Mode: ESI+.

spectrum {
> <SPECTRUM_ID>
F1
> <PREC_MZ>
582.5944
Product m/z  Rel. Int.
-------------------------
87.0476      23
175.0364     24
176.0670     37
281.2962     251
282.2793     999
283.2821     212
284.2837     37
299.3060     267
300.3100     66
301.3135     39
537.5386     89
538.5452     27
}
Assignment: [M+NH4]+ of C36H72N2O2; a weak lead is N-[2-(hexadecanoylamino)ethyl]octadecanamide, CCCCCCCCCCCCCCCCCC(=O)NCCNC(=O)CCCCCCCCCCCCCCC or something close to it. A better scan would help confirm this. Retention time: 11.2 min.
Peak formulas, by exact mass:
299.3060: C18H39N2O+
282.2793: C18H36NO+
281.2962: C18H37N2+
Structure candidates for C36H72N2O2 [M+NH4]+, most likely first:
0.67 N-[2-(hexadecanoylamino)ethyl]octadecanamide, CCCCCCCCCCCCCCCCCC(=O)NCCNC(=O)CCCCCCCCCCCCCCC
0.33 not listed

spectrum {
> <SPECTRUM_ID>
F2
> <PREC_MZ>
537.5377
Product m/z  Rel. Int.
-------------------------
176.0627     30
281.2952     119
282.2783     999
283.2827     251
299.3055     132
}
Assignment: Likely formula C34H68N2O2 ([M+H]+, ion C34H69N2O2+). A better scan would help confirm this. Retention time: 11.1 min.
Peak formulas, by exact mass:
299.3055: C18H39N2O+
282.2783: C18H36NO+
281.2952: C18H37N2+
Structure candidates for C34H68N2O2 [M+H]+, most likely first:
0.36 N-[2-(hexadecanoylamino)ethyl]hexadecanamide, CCCCCCCCCCCCCCCC(=O)NCCNC(=O)CCCCCCCCCCCCCCC
0.64 not listed

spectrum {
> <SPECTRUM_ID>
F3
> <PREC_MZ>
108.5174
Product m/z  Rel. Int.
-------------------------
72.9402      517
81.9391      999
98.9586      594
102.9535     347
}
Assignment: Reads as inorganic or metal-containing ion. Retention time: 12.2 min.

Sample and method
MS platform: impact
Study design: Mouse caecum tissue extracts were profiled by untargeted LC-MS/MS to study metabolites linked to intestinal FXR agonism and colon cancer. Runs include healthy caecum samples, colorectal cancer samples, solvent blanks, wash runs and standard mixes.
Run details: run type: blank; method: C18 RP-UHPLC, Bruker Maxis Impact, positive ESI
Data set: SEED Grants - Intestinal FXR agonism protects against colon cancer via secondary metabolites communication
Keywords: SEED Grants, Mouse, GNPS, Metabolomics
Accession: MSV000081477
